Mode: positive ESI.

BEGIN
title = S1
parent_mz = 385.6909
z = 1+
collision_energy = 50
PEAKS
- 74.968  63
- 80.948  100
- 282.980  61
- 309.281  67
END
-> Likely inorganic or metal-containing ion. Observed at 8.5 min.

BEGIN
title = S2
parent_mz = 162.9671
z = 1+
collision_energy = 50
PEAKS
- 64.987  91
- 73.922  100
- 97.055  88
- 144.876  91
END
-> Likely inorganic or metal-containing ion. Observed at 8.7 min.

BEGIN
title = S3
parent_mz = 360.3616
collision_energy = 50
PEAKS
- 91.054  100 <C7H7+>
- 113.037  40
- 249.812  41
- 360.362  61 <C25H46N+ precursor>
END
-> Best ion formula, uncertain: C25H46N+. Observed at 8.7 min.

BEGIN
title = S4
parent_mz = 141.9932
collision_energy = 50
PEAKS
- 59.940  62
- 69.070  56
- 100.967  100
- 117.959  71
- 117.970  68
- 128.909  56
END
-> Likely inorganic or metal-containing ion. The spectrum may be mixed. Observed at 9.3 min.

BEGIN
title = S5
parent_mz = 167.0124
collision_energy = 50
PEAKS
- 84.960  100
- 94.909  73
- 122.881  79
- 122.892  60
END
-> Likely inorganic or metal-containing ion. The spectrum may be mixed. Observed at 9.3 min.

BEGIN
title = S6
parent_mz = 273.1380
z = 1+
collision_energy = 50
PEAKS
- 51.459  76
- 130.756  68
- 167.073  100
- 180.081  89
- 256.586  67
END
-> Best ion formula, uncertain: C19H17N2+. The spectrum may be mixed. Observed at 9.6 min.

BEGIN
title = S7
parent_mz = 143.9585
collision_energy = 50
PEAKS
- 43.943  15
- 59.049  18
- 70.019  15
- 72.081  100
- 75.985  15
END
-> No confident formula. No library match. The spectrum may be mixed. Observed at 9.7 min.

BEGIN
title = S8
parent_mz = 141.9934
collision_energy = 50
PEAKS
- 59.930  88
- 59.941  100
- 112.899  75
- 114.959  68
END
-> Likely inorganic or metal-containing ion. Observed at 11.0 min.

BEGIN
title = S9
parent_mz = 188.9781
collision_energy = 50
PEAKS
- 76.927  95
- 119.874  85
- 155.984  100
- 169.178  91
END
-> Likely inorganic or metal-containing ion. Observed at 11.5 min.

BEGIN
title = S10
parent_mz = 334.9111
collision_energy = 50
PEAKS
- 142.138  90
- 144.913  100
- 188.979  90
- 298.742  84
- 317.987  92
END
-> Likely inorganic or metal-containing ion. Observed at 11.8 min.

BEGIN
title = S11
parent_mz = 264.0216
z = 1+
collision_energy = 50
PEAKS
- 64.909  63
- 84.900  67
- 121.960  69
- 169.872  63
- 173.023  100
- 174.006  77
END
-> Likely inorganic or metal-containing ion. Observed at 12.1 min.

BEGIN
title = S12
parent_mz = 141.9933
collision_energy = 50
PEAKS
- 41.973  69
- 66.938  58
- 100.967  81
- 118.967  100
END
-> Likely inorganic or metal-containing ion. The spectrum may be mixed. Observed at 12.3 min.

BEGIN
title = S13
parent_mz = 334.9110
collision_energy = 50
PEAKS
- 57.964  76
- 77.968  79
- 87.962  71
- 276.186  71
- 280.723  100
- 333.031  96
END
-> Likely inorganic or metal-containing ion. Observed at 12.4 min.

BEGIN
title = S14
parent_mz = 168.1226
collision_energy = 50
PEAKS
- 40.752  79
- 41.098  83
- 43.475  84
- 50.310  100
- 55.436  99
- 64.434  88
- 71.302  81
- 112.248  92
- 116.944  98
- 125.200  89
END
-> The ion is C6H18NO4+. This ion alone may not settle the call. Some main peaks are unassigned, so the spectrum may be mixed. The spectrum may be mixed. Observed at 13.2 min.

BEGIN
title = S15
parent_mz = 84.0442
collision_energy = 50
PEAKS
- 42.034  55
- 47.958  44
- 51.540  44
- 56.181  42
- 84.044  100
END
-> Best ion formula, uncertain: C4H6NO+. May be an in-source fragment. The spectrum may be mixed. Observed at 13.3 min.

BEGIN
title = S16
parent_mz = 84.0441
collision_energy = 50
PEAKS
- 42.034  76 <C2H4N+>
- 44.904  37
- 56.049  52 <C3H6N+>
- 84.044  100 <C4H6NO+ precursor>
END
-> Best ion formula, uncertain: C4H6NO+. A better scan would help confirm this. The spectrum may be mixed. Observed at 14.0 min.

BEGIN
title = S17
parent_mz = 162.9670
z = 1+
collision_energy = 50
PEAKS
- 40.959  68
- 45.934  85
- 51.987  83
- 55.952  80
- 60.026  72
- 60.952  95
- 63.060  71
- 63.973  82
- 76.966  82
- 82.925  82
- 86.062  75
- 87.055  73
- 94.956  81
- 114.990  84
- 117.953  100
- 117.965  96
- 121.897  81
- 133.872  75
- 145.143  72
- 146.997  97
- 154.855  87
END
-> Likely inorganic or metal-containing ion. Observed at 14.1 min.

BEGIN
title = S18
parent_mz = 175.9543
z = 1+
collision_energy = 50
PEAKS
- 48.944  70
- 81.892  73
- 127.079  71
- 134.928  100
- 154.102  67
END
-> Likely inorganic or metal-containing ion. Observed at 14.5 min.

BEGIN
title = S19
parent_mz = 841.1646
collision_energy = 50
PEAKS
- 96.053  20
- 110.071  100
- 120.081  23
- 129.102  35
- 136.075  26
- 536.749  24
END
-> No confident formula. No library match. The spectrum may be mixed. Observed at 15.3 min.

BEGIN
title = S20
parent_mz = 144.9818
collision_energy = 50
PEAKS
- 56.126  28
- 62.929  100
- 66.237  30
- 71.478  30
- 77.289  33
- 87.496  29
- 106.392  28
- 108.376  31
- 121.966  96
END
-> Likely inorganic or metal-containing ion. The spectrum may be mixed. Observed at 15.4 min.

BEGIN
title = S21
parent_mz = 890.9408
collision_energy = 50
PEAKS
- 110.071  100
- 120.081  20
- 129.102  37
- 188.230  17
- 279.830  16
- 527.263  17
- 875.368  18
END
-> No confident formula. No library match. The spectrum may be mixed. Observed at 15.6 min.

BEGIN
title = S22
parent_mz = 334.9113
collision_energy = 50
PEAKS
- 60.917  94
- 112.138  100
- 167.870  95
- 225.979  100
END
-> Likely inorganic or metal-containing ion. Observed at 16.6 min.

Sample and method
Mass spectrometer: Thermo Orbitrap Exploris 240
Run details: run type: blank
Data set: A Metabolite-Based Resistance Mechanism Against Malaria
